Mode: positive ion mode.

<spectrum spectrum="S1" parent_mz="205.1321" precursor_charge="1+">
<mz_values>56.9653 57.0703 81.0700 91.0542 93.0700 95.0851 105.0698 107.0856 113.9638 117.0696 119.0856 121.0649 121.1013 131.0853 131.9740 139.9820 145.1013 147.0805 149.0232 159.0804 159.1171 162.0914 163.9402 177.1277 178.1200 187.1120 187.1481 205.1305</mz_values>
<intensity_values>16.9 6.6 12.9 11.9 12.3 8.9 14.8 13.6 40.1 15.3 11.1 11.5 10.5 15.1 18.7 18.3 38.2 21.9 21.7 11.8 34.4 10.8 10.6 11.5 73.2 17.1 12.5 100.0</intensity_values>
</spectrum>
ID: Best ion formula, uncertain: C10H18N2NaO+. A better scan would help confirm this. Elutes at 3.0 min.

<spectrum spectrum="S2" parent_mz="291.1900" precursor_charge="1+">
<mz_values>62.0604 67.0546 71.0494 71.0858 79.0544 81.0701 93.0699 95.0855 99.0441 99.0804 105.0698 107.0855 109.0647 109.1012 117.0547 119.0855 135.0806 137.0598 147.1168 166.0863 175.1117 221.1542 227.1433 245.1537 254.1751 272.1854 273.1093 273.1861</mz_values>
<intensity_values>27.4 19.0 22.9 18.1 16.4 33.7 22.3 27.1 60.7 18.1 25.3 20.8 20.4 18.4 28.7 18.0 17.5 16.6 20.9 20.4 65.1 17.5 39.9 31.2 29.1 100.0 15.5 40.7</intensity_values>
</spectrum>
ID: By mass alone: 147.1168 C11H15+, 119.0855 C9H11+, 117.0547 C5H9O3+, 109.1012 C8H13+, 107.0855 C8H11+, 105.0698 C8H9+, 95.0855 C7H11+, 93.0699 C7H9+, 81.0701 C6H9+, 79.0544 C6H7+, 71.0858 C5H11+, 67.0546 C5H7+, 62.0604 C2H8NO+. Elutes at 3.0 min.

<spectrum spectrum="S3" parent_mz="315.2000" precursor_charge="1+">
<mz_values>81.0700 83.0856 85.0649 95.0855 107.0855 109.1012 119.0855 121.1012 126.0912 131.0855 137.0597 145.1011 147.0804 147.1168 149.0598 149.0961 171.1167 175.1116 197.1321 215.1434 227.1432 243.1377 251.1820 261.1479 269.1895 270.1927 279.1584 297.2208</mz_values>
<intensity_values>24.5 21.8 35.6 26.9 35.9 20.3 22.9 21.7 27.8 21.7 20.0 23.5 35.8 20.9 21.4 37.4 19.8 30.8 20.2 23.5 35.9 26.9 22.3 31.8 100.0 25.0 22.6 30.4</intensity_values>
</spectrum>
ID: By mass alone: 109.1012 C8H13+, 107.0855 C8H11+, 95.0855 C7H11+, 83.0856 C6H11+, 81.0700 C6H9+. Elutes at 3.0 min.

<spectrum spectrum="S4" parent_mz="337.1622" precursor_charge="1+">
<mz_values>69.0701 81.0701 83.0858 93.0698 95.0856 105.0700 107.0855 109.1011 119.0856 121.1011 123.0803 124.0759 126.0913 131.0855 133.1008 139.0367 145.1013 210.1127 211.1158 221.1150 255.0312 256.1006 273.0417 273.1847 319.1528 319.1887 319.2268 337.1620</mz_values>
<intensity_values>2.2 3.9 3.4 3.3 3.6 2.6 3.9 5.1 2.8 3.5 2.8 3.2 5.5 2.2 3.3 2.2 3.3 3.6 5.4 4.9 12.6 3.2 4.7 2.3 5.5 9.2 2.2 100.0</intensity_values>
<assignment>"C5H9+" "C6H9+" "C6H11+" "C7H9+" "C7H11+" "C8H9+" "C8H11+" "C8H13+" "C9H11+" "" "C8H11O+" "" "" "C10H11+" "C10H13+" "C5H8NaO3+" "C11H13+" "" "" "C11H18NaO3+" "" "" "" "" "C16H24NaO5+" "" "" "C16H26NaO6+ (precursor)"</assignment>
</spectrum>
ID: Likely formula C16H26O6 ([M+Na]+, ion C16H26NaO6+). A better scan would help confirm this. Elutes at 3.0 min.

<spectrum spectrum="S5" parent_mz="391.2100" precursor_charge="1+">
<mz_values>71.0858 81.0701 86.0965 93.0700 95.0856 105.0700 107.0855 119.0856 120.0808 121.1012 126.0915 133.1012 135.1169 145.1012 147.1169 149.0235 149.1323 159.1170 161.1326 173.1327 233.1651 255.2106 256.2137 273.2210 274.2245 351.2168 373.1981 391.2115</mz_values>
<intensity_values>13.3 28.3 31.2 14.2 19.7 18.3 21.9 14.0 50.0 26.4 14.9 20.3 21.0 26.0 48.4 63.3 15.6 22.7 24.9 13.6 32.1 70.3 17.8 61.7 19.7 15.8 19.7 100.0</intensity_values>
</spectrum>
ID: Mass differences fit H2O to 373.1981. By mass alone: 173.1327 C13H17+, 161.1326 C12H17+, 159.1170 C12H15+, 149.1323 C11H17+, 147.1169 C11H15+, 145.1012 C11H13+, 135.1169 C10H15+, 133.1012 C10H13+, 120.0808 C8H10N+, 119.0856 C9H11+, 107.0855 C8H11+, 105.0700 C8H9+, 95.0856 C7H11+, 93.0700 C7H9+, 86.0965 C5H12N+, 81.0701 C6H9+, 71.0858 C5H11+. Elutes at 3.0 min.

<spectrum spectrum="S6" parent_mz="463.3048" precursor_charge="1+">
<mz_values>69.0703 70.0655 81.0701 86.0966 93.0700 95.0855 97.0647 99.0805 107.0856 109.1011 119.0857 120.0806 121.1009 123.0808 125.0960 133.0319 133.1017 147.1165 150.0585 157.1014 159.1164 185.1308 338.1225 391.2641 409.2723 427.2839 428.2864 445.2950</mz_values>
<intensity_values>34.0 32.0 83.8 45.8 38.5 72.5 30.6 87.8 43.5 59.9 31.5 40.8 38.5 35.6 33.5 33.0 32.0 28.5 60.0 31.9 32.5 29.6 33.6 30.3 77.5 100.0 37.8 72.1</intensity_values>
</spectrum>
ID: Mass differences fit H2O to 445.2950, 2 H2O to 427.2839, 3 H2O to 409.2723. By mass alone: 159.1164 C12H15+, 157.1014 C12H13+, 147.1165 C11H15+, 133.1017 C10H13+, 120.0806 C8H10N+, 119.0857 C9H11+, 109.1011 C8H13+, 107.0856 C8H11+, 95.0855 C7H11+, 93.0700 C7H9+, 86.0966 C5H12N+, 81.0701 C6H9+, 70.0655 C4H8N+, 69.0703 C5H9+. Elutes at 3.0 min.

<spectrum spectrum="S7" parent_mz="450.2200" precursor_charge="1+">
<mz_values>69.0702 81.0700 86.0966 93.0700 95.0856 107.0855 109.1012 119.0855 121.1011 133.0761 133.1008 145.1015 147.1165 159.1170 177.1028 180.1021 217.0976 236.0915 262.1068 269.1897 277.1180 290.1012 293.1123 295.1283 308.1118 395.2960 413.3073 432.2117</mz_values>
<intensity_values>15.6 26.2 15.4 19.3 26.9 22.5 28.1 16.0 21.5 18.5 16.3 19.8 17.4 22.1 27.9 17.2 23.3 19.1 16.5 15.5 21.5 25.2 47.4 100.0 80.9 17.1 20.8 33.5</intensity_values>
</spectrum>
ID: Mass differences fit H2O to 432.2117. By mass alone: 159.1170 C12H15+, 147.1165 C11H15+, 145.1015 C11H13+, 133.1008 C10H13+, 119.0855 C9H11+, 109.1012 C8H13+, 107.0855 C8H11+, 95.0856 C7H11+, 93.0700 C7H9+, 86.0966 C5H12N+, 81.0700 C6H9+, 69.0702 C5H9+. Elutes at 3.0 min.

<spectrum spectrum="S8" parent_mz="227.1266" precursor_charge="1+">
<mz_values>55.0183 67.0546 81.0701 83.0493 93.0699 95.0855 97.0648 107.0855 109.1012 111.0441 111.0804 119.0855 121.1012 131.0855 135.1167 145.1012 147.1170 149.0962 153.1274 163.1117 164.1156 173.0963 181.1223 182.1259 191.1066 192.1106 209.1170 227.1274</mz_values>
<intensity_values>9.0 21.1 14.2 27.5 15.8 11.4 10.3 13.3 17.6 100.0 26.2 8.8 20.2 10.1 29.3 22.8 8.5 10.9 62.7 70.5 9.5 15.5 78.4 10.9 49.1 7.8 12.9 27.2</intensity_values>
<assignment>"C3H3O+" "C5H7+" "C6H9+" "C5H7O+" "C7H9+" "C7H11+" "C6H9O+" "C8H11+" "C8H13+" "C6H7O2+" "C7H11O+" "C9H11+" "" "C10H11+" "C10H15+" "C11H13+" "C11H15+" "C10H13O+" "C10H17O+" "C11H15O+" "" "C12H13O+" "C11H17O2+" "" "C12H15O2+" "" "C12H17O3+" "C12H19O4+ (precursor)"</assignment>
</spectrum>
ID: Likely formula C12H18O4 ([M+H]+, ion C12H19O4+). Elutes at 3.0 min.

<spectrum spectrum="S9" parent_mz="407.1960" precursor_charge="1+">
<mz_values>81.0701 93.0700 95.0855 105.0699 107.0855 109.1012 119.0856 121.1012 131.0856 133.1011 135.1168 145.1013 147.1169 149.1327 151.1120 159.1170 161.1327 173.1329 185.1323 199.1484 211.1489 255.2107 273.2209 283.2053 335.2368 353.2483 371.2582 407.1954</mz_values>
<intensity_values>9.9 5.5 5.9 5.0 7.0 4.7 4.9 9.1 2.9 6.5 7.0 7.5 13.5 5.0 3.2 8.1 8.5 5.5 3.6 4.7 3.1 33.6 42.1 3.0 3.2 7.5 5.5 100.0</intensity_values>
<assignment>"C6H9+" "C7H9+" "C7H11+" "C8H9+" "C8H11+" "C8H13+" "C9H11+" "" "C10H11+" "C10H13+" "C10H15+" "C11H13+" "C11H15+" "C11H17+" "C10H15O+" "C12H15+" "C12H17+" "C13H17+" "C14H17+" "C15H19+" "C16H19+" "C19H27+" "" "" "" "" "" "C22H28N2NaO4+ (precursor)"</assignment>
</spectrum>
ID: Likely formula C22H28N2O4 ([M+Na]+, ion C22H28N2NaO4+). Another ion of the same compound would help confirm this. Elutes at 3.0 min.

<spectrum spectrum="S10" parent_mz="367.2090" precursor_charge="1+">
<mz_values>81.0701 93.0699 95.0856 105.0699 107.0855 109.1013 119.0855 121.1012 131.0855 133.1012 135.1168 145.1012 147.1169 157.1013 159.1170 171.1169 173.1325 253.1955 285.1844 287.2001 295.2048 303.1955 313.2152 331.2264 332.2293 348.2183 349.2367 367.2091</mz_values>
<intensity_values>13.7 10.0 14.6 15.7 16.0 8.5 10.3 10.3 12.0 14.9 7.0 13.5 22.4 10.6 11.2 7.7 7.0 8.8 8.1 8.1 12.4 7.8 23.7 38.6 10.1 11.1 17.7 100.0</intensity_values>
<assignment>"C6H9+" "C7H9+" "C7H11+" "C8H9+" "C8H11+" "C8H13+" "C9H11+" "" "C10H11+" "C10H13+" "C10H15+" "C11H13+" "C11H15+" "C12H13+" "C12H15+" "C13H15+" "C13H17+" "C19H25+" "C19H25O2+" "C19H27O2+" "" "C19H27O3+" "" "" "" "" "" "C20H31O6+ (precursor)"</assignment>
</spectrum>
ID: Best ion formula, uncertain: C20H31O6+. A better scan would help confirm this. Elutes at 3.0 min.

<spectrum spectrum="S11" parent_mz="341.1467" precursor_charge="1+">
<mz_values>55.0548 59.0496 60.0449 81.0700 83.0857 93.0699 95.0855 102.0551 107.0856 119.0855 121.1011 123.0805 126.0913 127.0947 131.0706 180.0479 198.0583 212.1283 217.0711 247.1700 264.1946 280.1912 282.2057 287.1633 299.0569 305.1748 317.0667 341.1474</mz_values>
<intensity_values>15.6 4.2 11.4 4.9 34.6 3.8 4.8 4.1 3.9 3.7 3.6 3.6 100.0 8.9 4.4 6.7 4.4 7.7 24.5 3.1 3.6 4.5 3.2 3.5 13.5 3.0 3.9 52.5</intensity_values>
<assignment>"C4H7+" "C3H7O+" "C2H6NO+" "C6H9+" "C6H11+" "" "C7H11+" "C4H8NO2+" "" "" "" "" "C7H12NO+" "" "C6H11O3+" "" "" "C11H18NO3+" "C10H12NNaO3+•" "" "" "" "" "" "" "" "" "C17H22N2NaO4+ (precursor)"</assignment>
</spectrum>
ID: Likely formula C17H22N2O4 ([M+Na]+, ion C17H22N2NaO4+). Another ion of the same compound would help confirm this. Elutes at 3.0 min.

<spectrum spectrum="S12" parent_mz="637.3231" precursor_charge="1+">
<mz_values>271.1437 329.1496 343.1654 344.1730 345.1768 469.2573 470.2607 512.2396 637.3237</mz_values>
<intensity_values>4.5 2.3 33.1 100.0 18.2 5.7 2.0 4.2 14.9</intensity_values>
<assignment>"C16H19N2O2+" "" "C19H23N2O4+" "C19H24N2O4+•" "" "" "" "" "C34H45N4O8+ (precursor)"</assignment>
</spectrum>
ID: Likely formula C17H22N2O4 ([2M+H]+, ion C34H45N4O8+). Another ion of the same compound would help confirm this. Elutes at 3.0 min.

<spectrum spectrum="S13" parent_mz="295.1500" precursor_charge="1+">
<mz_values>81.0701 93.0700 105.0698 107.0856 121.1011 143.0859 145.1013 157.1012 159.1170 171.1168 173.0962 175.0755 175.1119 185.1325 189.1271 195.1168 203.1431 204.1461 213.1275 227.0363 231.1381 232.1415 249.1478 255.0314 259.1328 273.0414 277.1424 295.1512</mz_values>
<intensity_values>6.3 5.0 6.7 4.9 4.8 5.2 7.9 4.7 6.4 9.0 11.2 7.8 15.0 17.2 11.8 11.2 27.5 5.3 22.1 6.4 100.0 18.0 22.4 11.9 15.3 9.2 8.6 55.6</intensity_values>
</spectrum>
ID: Best ion formula, uncertain: C11H23N2O7+. This spectrum alone may not be enough to confirm it. Some main peaks are unassigned, so the spectrum may be mixed. Elutes at 3.0 min.

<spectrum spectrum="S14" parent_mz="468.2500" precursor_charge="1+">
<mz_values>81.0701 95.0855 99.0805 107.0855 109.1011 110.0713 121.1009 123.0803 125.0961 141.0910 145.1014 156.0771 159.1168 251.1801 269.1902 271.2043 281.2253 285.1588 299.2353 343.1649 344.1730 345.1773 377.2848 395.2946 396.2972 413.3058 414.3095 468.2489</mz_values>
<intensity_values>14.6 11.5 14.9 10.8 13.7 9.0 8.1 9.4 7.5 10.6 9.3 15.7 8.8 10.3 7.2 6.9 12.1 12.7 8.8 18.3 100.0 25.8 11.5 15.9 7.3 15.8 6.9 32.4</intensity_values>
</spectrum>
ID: By mass alone: 159.1168 C12H15+, 145.1014 C11H13+, 109.1011 C8H13+, 107.0855 C8H11+, 95.0855 C7H11+, 81.0701 C6H9+. Elutes at 3.0 min.

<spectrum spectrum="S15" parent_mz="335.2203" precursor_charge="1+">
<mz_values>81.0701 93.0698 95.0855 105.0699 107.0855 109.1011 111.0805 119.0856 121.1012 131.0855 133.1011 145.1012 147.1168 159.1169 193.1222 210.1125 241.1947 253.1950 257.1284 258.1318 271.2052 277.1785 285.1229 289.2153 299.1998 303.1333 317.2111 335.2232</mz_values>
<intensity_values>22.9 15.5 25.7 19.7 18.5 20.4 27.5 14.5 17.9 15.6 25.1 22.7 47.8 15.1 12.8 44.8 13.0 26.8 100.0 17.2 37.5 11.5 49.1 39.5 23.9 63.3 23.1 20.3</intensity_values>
<assignment>"C6H9+" "C7H9+" "C7H11+" "C8H9+" "C8H11+" "C8H13+" "C7H11O+" "C9H11+" "" "C10H11+" "C10H13+" "C11H13+" "C11H15+" "C12H15+" "C12H17O2+" "" "C18H25+" "C19H25+" "" "" "C19H27O+" "C17H25O3+" "" "C19H29O2+" "C20H27O2+" "" "C20H29O3+" "C20H31O4+ (precursor)"</assignment>
</spectrum>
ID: Best ion formula, uncertain: C20H31O4+. Elutes at 3.0 min.

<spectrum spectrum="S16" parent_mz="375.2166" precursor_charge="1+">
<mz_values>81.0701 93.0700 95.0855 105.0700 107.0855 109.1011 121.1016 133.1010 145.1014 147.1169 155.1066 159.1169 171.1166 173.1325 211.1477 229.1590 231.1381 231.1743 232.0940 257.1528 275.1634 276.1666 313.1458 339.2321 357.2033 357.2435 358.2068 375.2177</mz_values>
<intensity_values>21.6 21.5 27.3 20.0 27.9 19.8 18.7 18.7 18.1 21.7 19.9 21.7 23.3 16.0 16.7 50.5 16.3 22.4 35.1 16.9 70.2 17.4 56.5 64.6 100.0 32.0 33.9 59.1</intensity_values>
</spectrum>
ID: Mass differences fit C6H10O4 to 229.1590. By mass alone: 173.1325 C13H17+, 171.1166 C13H15+, 159.1169 C12H15+, 147.1169 C11H15+, 145.1014 C11H13+, 133.1010 C10H13+, 109.1011 C8H13+, 107.0855 C8H11+, 105.0700 C8H9+, 95.0855 C7H11+, 93.0700 C7H9+, 81.0701 C6H9+. Elutes at 3.0 min.

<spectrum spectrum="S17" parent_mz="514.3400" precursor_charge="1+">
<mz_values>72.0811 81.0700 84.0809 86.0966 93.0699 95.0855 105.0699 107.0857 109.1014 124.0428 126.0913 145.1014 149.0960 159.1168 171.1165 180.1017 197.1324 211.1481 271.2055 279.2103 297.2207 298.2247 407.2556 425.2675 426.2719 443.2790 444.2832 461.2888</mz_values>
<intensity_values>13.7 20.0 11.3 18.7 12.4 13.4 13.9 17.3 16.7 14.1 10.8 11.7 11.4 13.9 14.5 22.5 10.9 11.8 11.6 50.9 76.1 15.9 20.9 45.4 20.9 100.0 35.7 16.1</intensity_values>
<assignment>"" "C6H9+" "" "" "C7H9+" "C7H11+" "C8H9+" "C8H11+" "C8H13+" "" "" "C11H13+" "C10H13O+" "C12H15+" "C13H15+" "C10H14NO2+" "C15H17+" "C16H19+" "C19H27O+" "C21H27+" "" "" "" "C27H37O4+" "" "C27H39O5+" "" "C27H41O6+"</assignment>
</spectrum>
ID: Best ion formula, uncertain: C27H48NO8+. Elutes at 3.0 min.

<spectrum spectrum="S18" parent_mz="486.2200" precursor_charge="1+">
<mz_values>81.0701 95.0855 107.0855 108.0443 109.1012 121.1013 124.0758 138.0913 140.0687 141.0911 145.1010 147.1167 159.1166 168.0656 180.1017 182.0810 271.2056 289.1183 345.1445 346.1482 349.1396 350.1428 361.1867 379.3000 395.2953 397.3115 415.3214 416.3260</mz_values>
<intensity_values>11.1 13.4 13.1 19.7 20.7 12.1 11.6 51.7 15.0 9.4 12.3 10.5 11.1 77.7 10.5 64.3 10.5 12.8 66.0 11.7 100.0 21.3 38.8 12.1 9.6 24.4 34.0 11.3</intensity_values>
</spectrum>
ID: By mass alone: 159.1166 C12H15+, 147.1167 C11H15+, 145.1010 C11H13+, 109.1012 C8H13+, 107.0855 C8H11+, 95.0855 C7H11+, 81.0701 C6H9+. Elutes at 3.1 min.

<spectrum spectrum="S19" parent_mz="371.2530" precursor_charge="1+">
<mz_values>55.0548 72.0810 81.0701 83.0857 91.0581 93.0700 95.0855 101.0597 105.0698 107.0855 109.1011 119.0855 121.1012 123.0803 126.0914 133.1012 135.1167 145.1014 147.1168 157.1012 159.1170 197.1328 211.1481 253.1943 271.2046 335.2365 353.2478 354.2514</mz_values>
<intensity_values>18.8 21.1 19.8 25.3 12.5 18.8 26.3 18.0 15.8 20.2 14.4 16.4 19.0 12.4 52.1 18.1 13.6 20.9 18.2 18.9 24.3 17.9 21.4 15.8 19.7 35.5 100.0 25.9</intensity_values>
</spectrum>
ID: By mass alone: 159.1170 C12H15+, 157.1012 C12H13+, 147.1168 C11H15+, 145.1014 C11H13+, 135.1167 C10H15+, 133.1012 C10H13+, 119.0855 C9H11+, 109.1011 C8H13+, 107.0855 C8H11+, 105.0698 C8H9+, 95.0855 C7H11+, 93.0700 C7H9+, 83.0857 C6H11+, 81.0701 C6H9+, 72.0810 C4H10N+, 55.0548 C4H7+. Elutes at 3.1 min.

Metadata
Organism or sample type: Rattus norvegicus
MS platform: Q Exactive
Material: feces
Data set: ONR RatStudy
